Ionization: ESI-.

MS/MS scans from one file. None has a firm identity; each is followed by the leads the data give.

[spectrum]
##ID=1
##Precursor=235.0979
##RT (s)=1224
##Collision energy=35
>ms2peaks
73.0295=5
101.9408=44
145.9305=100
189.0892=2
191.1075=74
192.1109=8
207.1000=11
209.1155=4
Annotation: Ion C13H15O4-, likely [M-H]- of C13H16O4; structure open. Much of the strong signal is not assigned to this ion.

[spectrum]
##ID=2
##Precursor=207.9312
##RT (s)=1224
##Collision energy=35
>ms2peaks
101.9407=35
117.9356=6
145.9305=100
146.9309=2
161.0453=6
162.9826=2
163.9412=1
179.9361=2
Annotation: Likely inorganic or metal-containing ion. Confidence 0.80.

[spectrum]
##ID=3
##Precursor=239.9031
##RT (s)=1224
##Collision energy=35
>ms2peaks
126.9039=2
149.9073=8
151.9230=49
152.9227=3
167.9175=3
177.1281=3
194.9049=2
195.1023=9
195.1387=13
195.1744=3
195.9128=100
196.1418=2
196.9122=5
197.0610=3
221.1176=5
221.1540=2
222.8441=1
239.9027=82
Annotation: Likely inorganic or metal-containing ion. Confidence 0.80.

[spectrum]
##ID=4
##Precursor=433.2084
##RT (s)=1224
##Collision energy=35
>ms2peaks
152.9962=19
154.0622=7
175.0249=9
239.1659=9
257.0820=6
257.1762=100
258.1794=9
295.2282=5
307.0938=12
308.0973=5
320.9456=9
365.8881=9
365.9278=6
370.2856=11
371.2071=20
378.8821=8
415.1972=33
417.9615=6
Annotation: Ion formula probably C20H33O10-. Confidence 0.57.
Assigned peaks: 175.0249 = C6H7O6-; 239.1659 = C14H23O3-; 257.1762 = C14H25O4-; 371.2071 = C19H31O7-; 415.1972 = C20H31O9-

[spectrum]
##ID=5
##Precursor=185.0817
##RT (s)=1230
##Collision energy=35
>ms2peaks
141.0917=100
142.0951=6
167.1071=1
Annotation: Ion C9H13O4-, likely [M-H]- of C9H14O4; structure open. Confidence 0.89.
Assigned peaks: 141.0917 = C8H13O2-

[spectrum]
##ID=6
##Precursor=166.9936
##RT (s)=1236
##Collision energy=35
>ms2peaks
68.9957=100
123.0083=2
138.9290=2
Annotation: Ion formula probably C3HF6O-. Confidence 0.56.
Assigned peaks: 68.9957 = CF3-
Structure candidates for C3H2F6O [M-H]-, most likely first: Desflurane, FC(F)OC(F)C(F)(F)F, p=0.30; Hexafluoro-2-propanol, OC(C(F)(F)F)C(F)(F)F, p=0.07; none of these, p=0.63

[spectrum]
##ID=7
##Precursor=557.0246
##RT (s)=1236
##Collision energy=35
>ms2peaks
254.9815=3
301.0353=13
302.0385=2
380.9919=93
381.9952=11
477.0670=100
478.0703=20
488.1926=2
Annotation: Ion C21H17O16S-, likely [M-H]- of C21H18O16S; structure open. Confidence 0.80.
Assigned peaks: 301.0353 = C15H9O7-; 380.9919 = C15H9O10S-; 477.0670 = C21H17O13-
Structure candidates for C21H18O16S [M-H]-, most likely first: Quercetin 3-glucuronide-3'-sulfate, O=C(O)C1OC(Oc2c(-c3ccc(O)c(OS(=O)(=O)O)c3)oc3cc(O)cc(O)c3c2=O)C(O)C(O)C1O, p=0.07; Quercetin 3-glucuronide-7-sulfate, O=C(O)C1OC(Oc2c(-c3ccc(O)c(O)c3)oc3cc(OS(=O)(=O)O)cc(O)c3c2=O)C(O)C(O)C1O, p=0.03; none of these, p=0.90

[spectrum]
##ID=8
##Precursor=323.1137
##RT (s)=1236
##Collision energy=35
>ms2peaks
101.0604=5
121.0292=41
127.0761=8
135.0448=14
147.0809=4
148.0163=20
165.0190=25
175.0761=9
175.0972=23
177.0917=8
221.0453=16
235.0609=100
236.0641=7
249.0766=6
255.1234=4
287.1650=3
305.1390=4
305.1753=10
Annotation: Ion formula probably C16H19O7-. Confidence 0.81.
Assigned peaks: 101.0604 = C5H9O2-; 121.0292 = C7H5O2-; 127.0761 = C7H11O2-; 135.0448 = C8H7O2-; 147.0809 = C10H11O-; 165.0190 = C8H5O4-; 175.0761 = C11H11O2-; 175.0972 = C8H15O4-; 177.0917 = C11H13O2-; 221.0453 = C11H9O5-; 235.0609 = C12H11O5-; 249.0766 = C13H13O5-

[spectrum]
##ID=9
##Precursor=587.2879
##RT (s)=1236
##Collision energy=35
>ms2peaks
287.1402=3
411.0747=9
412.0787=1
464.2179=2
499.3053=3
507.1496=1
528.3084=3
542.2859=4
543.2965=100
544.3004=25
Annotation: [M-H]- of C33H40N4O6; best candidate, uncertain: C=CC1=C(C)C(=O)NC1Cc1[nH]c(Cc2[nH]c3c(c2C)C(=O)CC3=C2NC(C(=O)O)C(C)C2CCC(=O)O)c(CC)c1C. Confidence 0.53.
Assigned peaks: 543.2965 = C32H39N4O4-
Structure candidates for C33H40N4O6 [M-H]-, most likely first: C=CC1=C(C)C(=O)NC1Cc1[nH]c(Cc2[nH]c3c(c2C)C(=O)CC3=C2NC(C(=O)O)C(C)C2CCC(=O)O)c(CC)c1C, p=0.53; none of these, p=0.47

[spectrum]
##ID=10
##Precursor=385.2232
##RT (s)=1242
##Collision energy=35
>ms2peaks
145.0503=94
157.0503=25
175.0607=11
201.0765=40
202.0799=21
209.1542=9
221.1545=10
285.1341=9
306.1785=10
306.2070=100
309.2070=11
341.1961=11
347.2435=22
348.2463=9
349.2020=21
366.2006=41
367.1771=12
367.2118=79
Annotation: Ion formula probably C20H33O7-. Confidence 0.81.
Assigned peaks: 145.0503 = C6H9O4-; 157.0503 = C7H9O4-; 175.0607 = C7H11O5-; 201.0765 = C9H13O5-; 209.1542 = C13H21O2-; 221.1545 = C14H21O2-; 285.1341 = C14H21O6-; 309.2070 = C18H29O4-; 341.1961 = C18H29O6-; 349.2020 = C20H29O5-; 367.2118 = C20H31O6-
Structure candidates for C20H34O7 [M-H]-, most likely first: CCCCCC(O)C=CC1C(O)CC(=O)C1CC(O)C(O)CCCC(=O)O, p=0.13; Rhodojaponin VI, CC1(O)CC23CC(O)C4(O)C(C(O)C(O)C4(C)C)C(C)(O)C2CCC1C3O, p=0.10; none of these, p=0.77

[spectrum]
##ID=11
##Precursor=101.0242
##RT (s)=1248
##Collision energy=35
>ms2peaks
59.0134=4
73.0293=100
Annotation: Ion C4H5O3-, likely [M-H]- of C4H6O3; structure open. Confidence 0.80.
Assigned peaks: 59.0134 = C2H3O2-; 73.0293 = C3H5O2-

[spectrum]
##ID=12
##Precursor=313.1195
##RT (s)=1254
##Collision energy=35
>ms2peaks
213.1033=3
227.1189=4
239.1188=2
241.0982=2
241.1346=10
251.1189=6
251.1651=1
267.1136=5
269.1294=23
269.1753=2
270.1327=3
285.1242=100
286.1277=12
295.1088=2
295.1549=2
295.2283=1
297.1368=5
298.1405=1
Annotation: Ion C17H17N2O4-, likely [M-H]- of C17H18N2O4; structure open. Confidence 0.79.
Assigned peaks: 227.1189 = C14H15N2O-; 241.1346 = C15H17N2O-; 251.1189 = C16H15N2O-; 267.1136 = C16H15N2O2-; 269.1294 = C16H17N2O2-; 285.1242 = C16H17N2O3-
Structure candidates for C17H18N2O4 [M-H]-, most likely first: C=CC1=C(C)C(=O)NC1=Cc1[nH]c(C=O)c(CCC(=O)O)c1C, p=0.30; C=CC1=C(C)C(=Cc2[nH]c(C=O)c(CCC(=O)O)c2C)NC1=O, p=0.22; none of these, p=0.48

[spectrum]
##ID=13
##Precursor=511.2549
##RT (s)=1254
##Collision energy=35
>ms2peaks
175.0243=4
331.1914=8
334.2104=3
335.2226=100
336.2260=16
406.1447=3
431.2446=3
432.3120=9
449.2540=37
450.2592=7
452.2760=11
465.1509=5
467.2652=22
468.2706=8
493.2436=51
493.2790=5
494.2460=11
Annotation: Ion formula probably C26H39O10-. Confidence 0.83.
Assigned peaks: 175.0243 = C6H7O6-; 331.1914 = C20H27O4-; 335.2226 = C20H31O4-; 449.2540 = C25H37O7-; 467.2652 = C25H39O8-; 493.2436 = C26H37O9-

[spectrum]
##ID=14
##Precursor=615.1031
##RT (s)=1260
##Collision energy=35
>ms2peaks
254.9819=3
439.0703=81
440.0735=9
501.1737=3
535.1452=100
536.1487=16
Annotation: Ion formula probably C25H27O16S-. Confidence 0.83.
Assigned peaks: 439.0703 = C19H19O10S-; 535.1452 = C25H27O13-

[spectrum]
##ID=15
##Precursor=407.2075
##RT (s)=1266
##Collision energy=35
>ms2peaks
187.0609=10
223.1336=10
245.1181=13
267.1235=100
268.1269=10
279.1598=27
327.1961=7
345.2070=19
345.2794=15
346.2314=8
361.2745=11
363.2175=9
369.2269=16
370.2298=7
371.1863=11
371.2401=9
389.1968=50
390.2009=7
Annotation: Ion formula probably C22H31O7-. Confidence 0.81.
Assigned peaks: 187.0609 = C8H11O5-; 223.1336 = C13H19O3-; 245.1181 = C15H17O3-; 267.1235 = C14H19O5-; 279.1598 = C16H23O4-; 327.1961 = C21H27O3-; 345.2070 = C21H29O4-; 363.2175 = C21H31O5-; 371.1863 = C22H27O5-; 389.1968 = C22H29O6-

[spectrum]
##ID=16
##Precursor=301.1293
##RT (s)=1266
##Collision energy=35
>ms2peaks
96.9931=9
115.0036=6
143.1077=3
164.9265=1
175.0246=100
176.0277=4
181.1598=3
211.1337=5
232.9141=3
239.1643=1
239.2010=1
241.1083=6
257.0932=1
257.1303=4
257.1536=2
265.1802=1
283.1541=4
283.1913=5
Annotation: Ion formula probably C14H21O7-. Confidence 0.55.
Assigned peaks: 96.9931 = C4HO3-; 115.0036 = C4H3O4-; 175.0246 = C6H7O6-; 211.1337 = C12H19O3-; 241.1083 = C12H17O5-
Structure candidates for C14H22O7 [M-H]-, most likely first: CCCCCCC(=O)COC1=C(O)C(=O)OC1C(O)CO, p=0.17; CCCCCCCC(=O)OC1=C(O)C(C(O)CO)OC1=O, p=0.09; CCCCCCCC(=O)OCC(O)C1OC(=O)C(O)=C1O, p=0.08; CCCCC(CC)C(=O)OC1=C(O)C(C(O)CO)OC1=O, p=0.05; CCCCCCCC(=O)OC1=C(O)C(=O)OC1C(O)CO, p=0.04; none of these, p=0.57

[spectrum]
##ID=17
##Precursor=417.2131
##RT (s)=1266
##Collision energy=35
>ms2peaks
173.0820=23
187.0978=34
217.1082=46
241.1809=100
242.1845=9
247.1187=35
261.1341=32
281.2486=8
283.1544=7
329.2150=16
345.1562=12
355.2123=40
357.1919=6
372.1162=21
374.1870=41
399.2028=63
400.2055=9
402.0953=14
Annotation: Ion formula probably C20H33O9-. Confidence 0.56.
Assigned peaks: 173.0820 = C8H13O4-; 187.0978 = C9H15O4-; 217.1082 = C10H17O5-; 241.1809 = C14H25O3-; 247.1187 = C11H19O6-; 261.1341 = C12H21O6-; 283.1544 = C15H23O5-; 345.1562 = C16H25O8-; 355.2123 = C19H31O6-; 357.1919 = C18H29O7-; 399.2028 = C20H31O8-

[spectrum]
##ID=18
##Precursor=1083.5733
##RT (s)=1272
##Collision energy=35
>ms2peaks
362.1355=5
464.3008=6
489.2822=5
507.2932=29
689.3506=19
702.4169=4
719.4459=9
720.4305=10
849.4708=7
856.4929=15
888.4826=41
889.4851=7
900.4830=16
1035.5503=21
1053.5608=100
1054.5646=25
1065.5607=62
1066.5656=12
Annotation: Ion formula probably C53H75N14O11-.

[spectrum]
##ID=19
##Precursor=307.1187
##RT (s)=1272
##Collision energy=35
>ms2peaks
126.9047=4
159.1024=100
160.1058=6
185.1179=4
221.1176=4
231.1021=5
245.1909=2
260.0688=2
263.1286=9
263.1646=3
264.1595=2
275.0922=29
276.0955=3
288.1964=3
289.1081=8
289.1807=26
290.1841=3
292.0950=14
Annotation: Ion formula probably C16H19O6-. Confidence 0.81.
Assigned peaks: 159.1024 = C8H15O3-; 231.1021 = C14H15O3-; 263.1286 = C15H19O4-; 275.0922 = C15H15O5-; 289.1081 = C16H17O5-; 292.0950 = C15H16O6-•

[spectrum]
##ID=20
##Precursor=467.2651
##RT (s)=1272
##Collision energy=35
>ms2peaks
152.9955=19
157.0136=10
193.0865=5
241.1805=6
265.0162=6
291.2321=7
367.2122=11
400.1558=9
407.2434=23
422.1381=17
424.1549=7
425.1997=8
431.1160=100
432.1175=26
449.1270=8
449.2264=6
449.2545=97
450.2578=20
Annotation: Ion formula probably C25H39O8-. Much of the strong signal is not assigned to this ion.

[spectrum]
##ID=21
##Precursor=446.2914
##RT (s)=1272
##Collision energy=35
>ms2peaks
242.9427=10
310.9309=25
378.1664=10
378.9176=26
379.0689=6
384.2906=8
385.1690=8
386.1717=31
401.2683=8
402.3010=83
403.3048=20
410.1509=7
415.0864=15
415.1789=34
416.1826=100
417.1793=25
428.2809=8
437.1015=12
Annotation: Ion formula probably C26H40NO5-. Much of the strong signal is not assigned to this ion.

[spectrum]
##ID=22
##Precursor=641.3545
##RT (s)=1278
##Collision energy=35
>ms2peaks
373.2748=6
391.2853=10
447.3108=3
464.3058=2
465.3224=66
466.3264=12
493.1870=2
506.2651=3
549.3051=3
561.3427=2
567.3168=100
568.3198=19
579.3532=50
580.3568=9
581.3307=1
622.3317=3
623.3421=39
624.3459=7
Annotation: Ion formula probably C33H53O12-. A better scan would help confirm this. Confidence 0.81.
Assigned peaks: 373.2748 = C24H37O3-; 391.2853 = C24H39O4-; 465.3224 = C27H45O6-; 567.3168 = C30H47O10-; 579.3532 = C32H51O9-; 623.3421 = C33H51O11-

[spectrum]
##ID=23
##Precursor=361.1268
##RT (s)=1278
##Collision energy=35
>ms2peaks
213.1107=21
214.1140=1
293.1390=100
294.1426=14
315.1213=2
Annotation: Ion C17H22NaO7-, likely [M-H+HCOONa]- of C16H22O5; structure open. This ion alone may not settle the call. Confidence 0.73.
Assigned peaks: 213.1107 = C9H18NaO4-; 293.1390 = C16H21O5-

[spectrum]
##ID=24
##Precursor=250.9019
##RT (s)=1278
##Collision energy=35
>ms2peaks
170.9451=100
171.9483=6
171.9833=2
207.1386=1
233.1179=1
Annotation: Ion C6H4BrO4S-, likely [M-H]- of C6H5BrO4S; structure open. Confidence 0.80.
Assigned peaks: 170.9451 = C6H4BrO-

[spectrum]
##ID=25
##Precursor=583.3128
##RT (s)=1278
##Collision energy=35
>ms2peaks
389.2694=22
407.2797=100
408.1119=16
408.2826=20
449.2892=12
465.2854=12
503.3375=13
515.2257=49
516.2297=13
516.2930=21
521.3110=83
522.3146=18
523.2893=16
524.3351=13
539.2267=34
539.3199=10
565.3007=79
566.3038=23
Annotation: Ion formula probably C30H47O11-. Confidence 0.81.
Assigned peaks: 389.2694 = C24H37O4-; 407.2797 = C24H39O5-; 465.2854 = C26H41O7-; 516.2930 = C26H44O10-•; 521.3110 = C29H45O8-; 565.3007 = C30H45O10-
